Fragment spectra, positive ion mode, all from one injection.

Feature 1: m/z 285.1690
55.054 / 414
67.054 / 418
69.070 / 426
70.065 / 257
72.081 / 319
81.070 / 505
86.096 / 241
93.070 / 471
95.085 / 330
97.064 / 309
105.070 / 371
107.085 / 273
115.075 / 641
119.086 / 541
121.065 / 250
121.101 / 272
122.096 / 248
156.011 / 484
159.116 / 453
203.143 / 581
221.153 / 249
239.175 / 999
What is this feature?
Precursor loses CH2O2 + H2O to 221.153. Small ions: 122.096 C8H12N+, 121.101 C9H13+, 121.065 C8H9O+, 119.086 C9H11+, 115.075 C6H11O2+, 107.085 C8H11+, 105.070 C8H9+, 97.064 C6H9O+, 95.085 C7H11+, 93.070 C7H9+, 86.096 C5H12N+, 81.070 C6H9+, 72.081 C4H10N+, 70.065 C4H8N+, 69.070 C5H9+, 67.054 C5H7+, 55.054 C4H7+. Possible markers: 86.096 (leucine or isoleucine immonium), 70.065 (proline immonium). No formula scored well. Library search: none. RT 4.2 min.

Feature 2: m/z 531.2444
55.054 / 108 C4H7+
63.060 / 42
70.065 / 224 C4H8N+
72.081 / 222 C4H10N+
76.955 / 43
84.081 / 147 C5H10N+
86.096 / 150 C5H12N+
97.076 / 51 C5H9N2+
98.060 / 319 C5H8NO+
110.071 / 78 C5H8N3+
114.066 / 58 C4H8N3O+
114.103 / 73 C5H12N3+
115.086 / 144 C5H11N2O+
137.060 / 47 C8H9O2+
157.108 / 348 C6H13N4O+
161.059 / 79 C10H9O2+
283.096 / 82 C17H15O4+
297.111 / 56 C18H17O4+
313.102 / 54 C13H17N2O7+
315.122 / 71 C18H19O5+
357.133 / 77 C20H21O6+ (loss of C6H14N4O2)
531.243 / 999 C26H35N4O8+ precursor
Which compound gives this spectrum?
Best ion formula, uncertain: C26H35N4O8+. Estimated probability 0.50. RT 4.2 min.

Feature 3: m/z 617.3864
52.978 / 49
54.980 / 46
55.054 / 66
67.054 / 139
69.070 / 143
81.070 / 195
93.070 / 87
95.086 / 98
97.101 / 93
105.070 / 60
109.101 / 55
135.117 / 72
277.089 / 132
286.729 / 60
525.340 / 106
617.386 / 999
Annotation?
Small ions: 135.117 C10H15+, 109.101 C8H13+, 105.070 C8H9+, 97.101 C7H13+, 95.086 C7H11+, 93.070 C7H9+, 81.070 C6H9+, 69.070 C5H9+, 67.054 C5H7+, 55.054 C4H7+. Candidate ion formulas, none certain: C30H58NaO11+ 0.27. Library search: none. RT 8.4 min.

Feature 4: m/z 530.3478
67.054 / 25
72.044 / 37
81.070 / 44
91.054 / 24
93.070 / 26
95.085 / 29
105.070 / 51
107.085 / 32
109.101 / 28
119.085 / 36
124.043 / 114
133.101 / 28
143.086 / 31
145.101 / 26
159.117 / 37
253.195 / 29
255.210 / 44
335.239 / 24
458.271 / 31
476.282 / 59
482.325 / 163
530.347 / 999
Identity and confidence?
Small ions: 159.117 C12H15+, 145.101 C11H13+, 143.086 C11H11+, 133.101 C10H13+, 119.085 C9H11+, 109.101 C8H13+, 107.085 C8H11+, 105.070 C8H9+, 95.085 C7H11+, 93.070 C7H9+, 91.054 C7H7+, 81.070 C6H9+, 72.044 C3H6NO+, 67.054 C5H7+. Possible markers: 91.054 (benzyl or tropylium). No formula scored well. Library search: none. RT 5.4 min.

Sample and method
Organism or sample type: Mus musculus
MS platform: Q Exactive
Material: feces
Extract: 70% methanol
Genotype: heterozygous Baat knockout
Data set: BAAT knockout mouse metabolome
